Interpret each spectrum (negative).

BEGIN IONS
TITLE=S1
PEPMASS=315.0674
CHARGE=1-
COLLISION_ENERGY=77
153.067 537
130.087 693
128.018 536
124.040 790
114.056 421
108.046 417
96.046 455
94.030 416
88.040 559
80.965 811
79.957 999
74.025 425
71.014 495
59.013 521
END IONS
By mass alone: 130.087 C6H12NO2-, 124.040 C6H6NO2-, 114.056 C5H8NO2-, 108.046 C6H6NO-, 96.046 C5H6NO-, 94.030 C5H4NO-, 88.040 C3H6NO2-, 74.025 C2H4NO2-, 71.014 C3H3O2-, 59.013 C2H3O2-. No confident formula. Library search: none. The spectrum may be mixed. It comes off at 8.7 min.

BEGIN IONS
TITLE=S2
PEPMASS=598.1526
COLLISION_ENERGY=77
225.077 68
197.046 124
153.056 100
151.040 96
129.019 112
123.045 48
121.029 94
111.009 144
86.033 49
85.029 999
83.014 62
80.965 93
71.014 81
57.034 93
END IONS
By mass alone: 153.056 C8H9O3-, 129.019 C5H5O4-, 111.009 C5H3O3-, 85.029 C4H5O2-, 83.014 C4H3O2-, 71.014 C3H3O2-, 57.034 C3H5O-. No confident formula. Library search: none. It comes off at 8.7 min.

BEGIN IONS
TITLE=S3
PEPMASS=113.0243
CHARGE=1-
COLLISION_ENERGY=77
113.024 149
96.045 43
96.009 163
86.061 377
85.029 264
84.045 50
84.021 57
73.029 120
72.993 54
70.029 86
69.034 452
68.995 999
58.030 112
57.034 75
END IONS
Ion C5H5O3-, likely [M-H]- of C5H6O3; structure open. Some main peaks are unassigned, so the spectrum may be mixed. It comes off at 8.8 min.

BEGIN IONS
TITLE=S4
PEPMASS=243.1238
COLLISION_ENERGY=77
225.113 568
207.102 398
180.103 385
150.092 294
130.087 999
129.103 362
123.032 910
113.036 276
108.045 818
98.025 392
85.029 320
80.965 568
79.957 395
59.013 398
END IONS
Ion C12H19O5-, likely [M-H]- of C12H20O5; structure open. Some main peaks are unassigned, so the spectrum may be mixed. The spectrum may be mixed. It comes off at 8.8 min.

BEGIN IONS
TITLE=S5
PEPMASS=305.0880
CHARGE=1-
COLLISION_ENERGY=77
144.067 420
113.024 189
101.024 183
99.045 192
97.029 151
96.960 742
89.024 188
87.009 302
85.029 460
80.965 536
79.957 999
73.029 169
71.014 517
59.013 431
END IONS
Tentative formulas, best first: C13H21O4S2- (84% of fragment height). Under C13H21O4S2-: fragment formulas: 113.024 C5H5O3-, 101.024 C4H5O3-, 99.045 C5H7O2-, 97.029 C5H5O2-, 96.960 HO4S-, 89.024 C3H5O3-, 87.009 C3H3O3-, 85.029 C4H5O2-, 80.965 HO3S-, 73.029 C3H5O2-, 71.014 C3H3O2-, 59.013 C2H3O2-. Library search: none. It comes off at 8.8 min.

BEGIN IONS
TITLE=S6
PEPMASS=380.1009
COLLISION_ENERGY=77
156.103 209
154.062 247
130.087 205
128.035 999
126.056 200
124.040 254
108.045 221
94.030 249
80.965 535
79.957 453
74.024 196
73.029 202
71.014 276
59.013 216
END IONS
By mass alone: 156.103 C8H14NO2-, 154.062 C6H8N3O2-, 130.087 C6H12NO2-, 128.035 C5H6NO3-, 126.056 C6H8NO2-, 124.040 C6H6NO2-, 108.045 C6H6NO-, 94.030 C5H4NO-, 74.024 C2H4NO2-, 73.029 C3H5O2-, 71.014 C3H3O2-, 59.013 C2H3O2-. Tentative formulas, best first: C14H22NO9S- (95% of fragment height). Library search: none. It comes off at 8.8 min.

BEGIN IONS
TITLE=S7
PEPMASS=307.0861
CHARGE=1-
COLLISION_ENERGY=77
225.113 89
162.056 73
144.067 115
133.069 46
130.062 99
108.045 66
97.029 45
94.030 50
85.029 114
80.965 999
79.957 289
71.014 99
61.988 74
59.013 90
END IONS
Best ion formula, uncertain: C12H19O7S-. The call may need more than this one scan. It comes off at 8.8 min.
Peaks:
m/z 59.013 C2H3O2-
m/z 71.014 C3H3O2-
m/z 80.965 HO3S-
m/z 85.029 C4H5O2-
m/z 97.029 C5H5O2-
m/z 133.069 C6H13OS- loss of C6H6O6
m/z 225.113 C12H17O4- loss of H2O3S
Possible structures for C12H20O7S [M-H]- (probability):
11-sulfooxy-9,10-dihydrojasmonic acid, CC(CCCC1C(=O)CCC1CC(=O)O)OS(=O)(=O)O 0.07
12-sulfooxy-9,10-dihydrojasmonic acid, O=C(O)CC1CCC(=O)C1CCCCCOS(=O)(=O)O 0.03
other 0.90

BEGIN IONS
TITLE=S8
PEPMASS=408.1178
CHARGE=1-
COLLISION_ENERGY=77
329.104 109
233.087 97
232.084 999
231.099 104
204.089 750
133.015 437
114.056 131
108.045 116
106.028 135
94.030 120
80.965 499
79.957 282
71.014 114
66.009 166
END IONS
By mass alone: 114.056 C5H8NO2-, 108.045 C6H6NO-, 94.030 C5H4NO-, 71.014 C3H3O2-. No confident formula. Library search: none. It comes off at 8.8 min.

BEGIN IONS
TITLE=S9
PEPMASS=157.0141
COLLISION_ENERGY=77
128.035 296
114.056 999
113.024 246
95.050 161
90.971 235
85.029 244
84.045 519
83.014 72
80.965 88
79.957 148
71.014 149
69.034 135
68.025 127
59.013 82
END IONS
Composition C6H5O5-; not identified further. Some main peaks are unassigned, so the spectrum may be mixed. It comes off at 8.8 min.

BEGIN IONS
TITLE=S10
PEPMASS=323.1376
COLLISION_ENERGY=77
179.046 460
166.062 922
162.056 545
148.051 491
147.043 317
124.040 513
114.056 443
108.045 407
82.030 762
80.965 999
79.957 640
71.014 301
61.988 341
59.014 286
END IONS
By mass alone: 124.040 C6H6NO2-, 114.056 C5H8NO2-, 108.045 C6H6NO-, 82.030 C4H4NO-, 71.014 C3H3O2-, 59.014 C2H3O2-. No confident formula. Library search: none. The spectrum may be mixed. It comes off at 8.9 min.

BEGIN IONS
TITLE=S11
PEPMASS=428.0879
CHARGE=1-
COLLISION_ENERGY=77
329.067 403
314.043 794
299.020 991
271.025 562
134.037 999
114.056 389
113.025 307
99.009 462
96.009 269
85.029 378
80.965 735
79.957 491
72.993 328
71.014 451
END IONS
By mass alone: 114.056 C5H8NO2-, 113.025 C5H5O3-, 99.009 C4H3O3-, 96.009 C4H2NO2-, 85.029 C4H5O2-, 72.993 C2HO3-, 71.014 C3H3O2-. No confident formula. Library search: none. It comes off at 8.9 min.

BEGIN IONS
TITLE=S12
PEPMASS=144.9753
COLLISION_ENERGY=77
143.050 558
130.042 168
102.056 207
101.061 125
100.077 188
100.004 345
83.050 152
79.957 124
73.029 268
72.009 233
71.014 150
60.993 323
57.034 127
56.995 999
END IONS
No confident formula. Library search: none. It comes off at 8.9 min.

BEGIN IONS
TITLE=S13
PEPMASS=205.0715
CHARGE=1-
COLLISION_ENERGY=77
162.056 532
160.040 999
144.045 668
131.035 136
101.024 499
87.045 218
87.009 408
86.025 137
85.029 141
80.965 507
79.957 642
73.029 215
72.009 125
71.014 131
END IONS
Best ion formula, uncertain: C8H13O6-. Some main peaks are unassigned, so the spectrum may be mixed. It comes off at 8.9 min.

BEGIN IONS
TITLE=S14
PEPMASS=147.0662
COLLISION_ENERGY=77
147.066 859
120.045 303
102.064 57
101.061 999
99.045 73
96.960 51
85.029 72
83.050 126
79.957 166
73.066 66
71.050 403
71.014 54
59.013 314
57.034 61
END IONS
Best ion formula, uncertain: C6H11O4-. The call may need more than this one scan. It comes off at 8.9 min.
Peaks:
m/z 57.034 C3H5O- loss of C3H6O3
m/z 59.013 C2H3O2- loss of C4H8O2
m/z 71.014 C3H3O2- loss of C3H8O2
m/z 71.050 C4H7O- loss of C2H4O3
m/z 73.066 C4H9O- loss of C2H2O3
m/z 83.050 C5H7O- loss of CH2O2 + H2O
m/z 85.029 C4H5O2- loss of C2H6O2
m/z 99.045 C5H7O2- loss of CH4O2
m/z 101.061 C5H9O2- loss of CH2O2
m/z 147.066 C6H11O4- precursor

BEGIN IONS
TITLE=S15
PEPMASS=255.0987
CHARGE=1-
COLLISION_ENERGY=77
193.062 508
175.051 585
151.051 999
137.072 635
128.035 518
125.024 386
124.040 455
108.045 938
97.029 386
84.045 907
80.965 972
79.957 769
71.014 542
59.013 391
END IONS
Best ion formula, uncertain: C11H15N2O5-. The spectrum may be mixed. It comes off at 8.9 min.
Peaks:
m/z 59.013 C2H3O2- loss of C9H12N2O3
m/z 71.014 C3H3O2- loss of C8H12N2O3
m/z 84.045 C4H6NO- loss of C7H9NO4
m/z 97.029 C5H5O2- loss of C6H10N2O3
m/z 108.045 C6H6NO- loss of C5H9NO4
m/z 124.040 C6H6NO2- loss of C5H9NO3
m/z 125.024 C6H5O3- loss of C5H10N2O2
m/z 128.035 C5H6NO3- loss of C6H9NO2
m/z 137.072 C7H9N2O- loss of C4H6O4
m/z 151.051 C7H7N2O2- loss of C4H8O3
m/z 175.051 C9H7N2O2- loss of C2H8O3
m/z 193.062 C9H9N2O3- loss of C2H6O2
Possible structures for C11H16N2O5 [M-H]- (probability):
1-(beta-Ribofuranosyl)-1,4-dihydronicotinamide, NC(=O)C1=CN(C2OC(CO)C(O)C2O)C=CC1 0.10
edoxudine, CCc1cn(C2OCC(O)C2CO)c(=O)nc1O 0.05
other 0.85

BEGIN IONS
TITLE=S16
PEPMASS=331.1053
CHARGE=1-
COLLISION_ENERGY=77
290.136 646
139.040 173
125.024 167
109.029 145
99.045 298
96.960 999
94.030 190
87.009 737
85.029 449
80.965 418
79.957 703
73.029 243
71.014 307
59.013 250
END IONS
By mass alone: 139.040 C7H7O3-, 125.024 C6H5O3-, 109.029 C6H5O2-, 99.045 C5H7O2-, 94.030 C5H4NO-, 87.009 C3H3O3-, 85.029 C4H5O2-, 73.029 C3H5O2-, 71.014 C3H3O2-, 59.013 C2H3O2-. No confident formula. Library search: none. The spectrum may be mixed. It comes off at 8.9 min.

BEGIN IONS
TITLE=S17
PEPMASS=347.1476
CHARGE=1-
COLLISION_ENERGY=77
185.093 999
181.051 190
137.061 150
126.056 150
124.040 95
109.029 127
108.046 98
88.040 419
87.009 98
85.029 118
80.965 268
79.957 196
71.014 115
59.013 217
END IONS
By mass alone: 137.061 C8H9O2-, 126.056 C6H8NO2-, 124.040 C6H6NO2-, 109.029 C6H5O2-, 108.046 C6H6NO-, 88.040 C3H6NO2-, 87.009 C3H3O3-, 85.029 C4H5O2-, 71.014 C3H3O2-, 59.013 C2H3O2-. No confident formula. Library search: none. The spectrum may be mixed. It comes off at 8.9 min.

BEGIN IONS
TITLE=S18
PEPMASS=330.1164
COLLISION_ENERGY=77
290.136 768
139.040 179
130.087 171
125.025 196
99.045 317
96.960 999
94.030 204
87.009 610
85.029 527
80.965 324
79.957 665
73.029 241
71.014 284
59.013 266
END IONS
By mass alone: 139.040 C7H7O3-, 130.087 C6H12NO2-, 125.025 C6H5O3-, 99.045 C5H7O2-, 94.030 C5H4NO-, 87.009 C3H3O3-, 85.029 C4H5O2-, 73.029 C3H5O2-, 71.014 C3H3O2-, 59.013 C2H3O2-. No confident formula. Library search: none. It comes off at 8.9 min.

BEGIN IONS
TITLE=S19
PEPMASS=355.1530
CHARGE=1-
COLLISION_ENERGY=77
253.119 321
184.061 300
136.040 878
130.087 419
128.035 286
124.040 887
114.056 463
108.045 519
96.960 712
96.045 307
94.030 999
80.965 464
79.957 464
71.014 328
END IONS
By mass alone: 130.087 C6H12NO2-, 128.035 C5H6NO3-, 124.040 C6H6NO2-, 114.056 C5H8NO2-, 108.045 C6H6NO-, 96.045 C5H6NO-, 94.030 C5H4NO-, 71.014 C3H3O2-. Tentative formulas, best first: C13H27N2O7S- (100% of fragment height). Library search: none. The spectrum may be mixed. It comes off at 8.9 min.

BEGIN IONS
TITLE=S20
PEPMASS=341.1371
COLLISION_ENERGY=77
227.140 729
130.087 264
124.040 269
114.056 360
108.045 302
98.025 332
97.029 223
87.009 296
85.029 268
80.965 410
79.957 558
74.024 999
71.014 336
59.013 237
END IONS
By mass alone: 130.087 C6H12NO2-, 124.040 C6H6NO2-, 114.056 C5H8NO2-, 108.045 C6H6NO-, 98.025 C4H4NO2-, 97.029 C5H5O2-, 87.009 C3H3O3-, 85.029 C4H5O2-, 74.024 C2H4NO2-, 71.014 C3H3O2-, 59.013 C2H3O2-. No confident formula. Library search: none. The spectrum may be mixed. It comes off at 9.0 min.

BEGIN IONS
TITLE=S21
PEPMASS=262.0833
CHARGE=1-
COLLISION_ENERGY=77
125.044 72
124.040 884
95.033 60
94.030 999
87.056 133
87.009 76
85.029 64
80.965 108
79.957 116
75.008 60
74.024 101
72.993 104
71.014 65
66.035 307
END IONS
Best ion formula, uncertain: C12H12N3O4-. It comes off at 9.0 min.
Peaks:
m/z 66.035 C4H4N- loss of C8H8N2O4
m/z 71.014 C3H3O2- loss of C9H9N3O2
m/z 72.993 C2HO3- loss of C10H11N3O
m/z 74.024 C2H4NO2- loss of C10H8N2O2
m/z 75.008 C2H3O3- loss of C10H9N3O
m/z 85.029 C4H5O2- loss of C8H7N3O2
m/z 87.009 C3H3O3- loss of C9H9N3O
m/z 87.056 C3H7N2O- loss of C9H5NO3
m/z 94.030 C5H4NO- loss of C7H8N2O3
m/z 124.040 C6H6NO2- loss of C6H6N2O2

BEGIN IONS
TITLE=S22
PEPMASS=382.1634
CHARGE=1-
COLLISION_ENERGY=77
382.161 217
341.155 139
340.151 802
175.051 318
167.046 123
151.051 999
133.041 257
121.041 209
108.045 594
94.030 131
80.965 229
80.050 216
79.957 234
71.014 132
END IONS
By mass alone: 108.045 C6H6NO-, 94.030 C5H4NO-, 80.050 C5H6N-, 71.014 C3H3O2-. No confident formula. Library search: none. It comes off at 9.0 min.

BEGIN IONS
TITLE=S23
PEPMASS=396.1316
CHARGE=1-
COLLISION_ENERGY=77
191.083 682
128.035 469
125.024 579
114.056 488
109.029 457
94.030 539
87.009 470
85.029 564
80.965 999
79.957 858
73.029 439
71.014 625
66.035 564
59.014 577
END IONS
By mass alone: 128.035 C5H6NO3-, 125.024 C6H5O3-, 114.056 C5H8NO2-, 109.029 C6H5O2-, 94.030 C5H4NO-, 87.009 C3H3O3-, 85.029 C4H5O2-, 73.029 C3H5O2-, 71.014 C3H3O2-, 66.035 C4H4N-, 59.014 C2H3O2-. No confident formula. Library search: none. It comes off at 9.0 min.

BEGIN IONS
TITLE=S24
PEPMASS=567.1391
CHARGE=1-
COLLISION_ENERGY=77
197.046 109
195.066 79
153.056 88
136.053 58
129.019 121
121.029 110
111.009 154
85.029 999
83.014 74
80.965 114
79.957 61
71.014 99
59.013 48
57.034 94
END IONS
By mass alone: 153.056 C8H9O3-, 129.019 C5H5O4-, 111.009 C5H3O3-, 85.029 C4H5O2-, 83.014 C4H3O2-, 71.014 C3H3O2-, 57.034 C3H5O-. Tentative formulas, best first: C22H31O15S- (94% of fragment height). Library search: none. It comes off at 9.1 min.

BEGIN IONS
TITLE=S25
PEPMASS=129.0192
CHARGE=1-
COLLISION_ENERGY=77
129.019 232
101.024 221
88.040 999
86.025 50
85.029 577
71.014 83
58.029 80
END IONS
Composition C5H5O4-; not identified further. It comes off at 9.1 min.

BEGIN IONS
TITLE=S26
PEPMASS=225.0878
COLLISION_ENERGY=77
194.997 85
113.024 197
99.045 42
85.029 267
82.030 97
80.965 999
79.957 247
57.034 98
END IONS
Best ion formula, uncertain: C10H13N2O4-. Some main peaks are unassigned, so the spectrum may be mixed. The spectrum may be mixed. It comes off at 9.1 min.

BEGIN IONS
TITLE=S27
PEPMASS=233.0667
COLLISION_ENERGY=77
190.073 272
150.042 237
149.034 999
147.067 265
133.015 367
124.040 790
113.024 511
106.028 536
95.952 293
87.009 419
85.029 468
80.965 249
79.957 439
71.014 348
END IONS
Best ion formula, uncertain: C9H13O7-. Some main peaks are unassigned, so the spectrum may be mixed. It comes off at 9.1 min.

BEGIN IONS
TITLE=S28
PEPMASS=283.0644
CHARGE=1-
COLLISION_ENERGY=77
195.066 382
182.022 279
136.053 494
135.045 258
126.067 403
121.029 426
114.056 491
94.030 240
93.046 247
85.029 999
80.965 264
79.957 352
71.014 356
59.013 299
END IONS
By mass alone: 126.067 C5H8N3O-, 93.046 C5H5N2-, 85.029 C4H5O2-, 71.014 C3H3O2-, 59.013 C2H3O2-. No confident formula. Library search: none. The spectrum may be mixed. It comes off at 9.1 min.

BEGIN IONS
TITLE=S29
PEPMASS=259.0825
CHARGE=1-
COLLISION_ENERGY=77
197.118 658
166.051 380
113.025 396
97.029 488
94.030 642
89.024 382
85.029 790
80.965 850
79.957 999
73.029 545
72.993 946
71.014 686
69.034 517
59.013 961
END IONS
Composition C11H15O7-; not identified further. It comes off at 9.1 min.
Peaks:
m/z 59.013 C2H3O2-
m/z 69.034 C4H5O- loss of C7H10O6
m/z 71.014 C3H3O2- loss of C8H12O5
m/z 72.993 C2HO3- loss of C9H14O4
m/z 73.029 C3H5O2- loss of C8H10O5
m/z 85.029 C4H5O2- loss of C7H10O5
m/z 89.024 C3H5O3- loss of C8H10O4
m/z 97.029 C5H5O2- loss of C6H10O5
m/z 113.025 C5H5O3- loss of C6H10O4

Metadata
Source given for the study: Mus musculus
Mass spectrometer: Thermo Q Exactive Orbitrap
Sample: material: Feces; chromatography: HILIC; Merck SeQuant ZIC-pHILIC (150 x 2.1mm,5um)
Title: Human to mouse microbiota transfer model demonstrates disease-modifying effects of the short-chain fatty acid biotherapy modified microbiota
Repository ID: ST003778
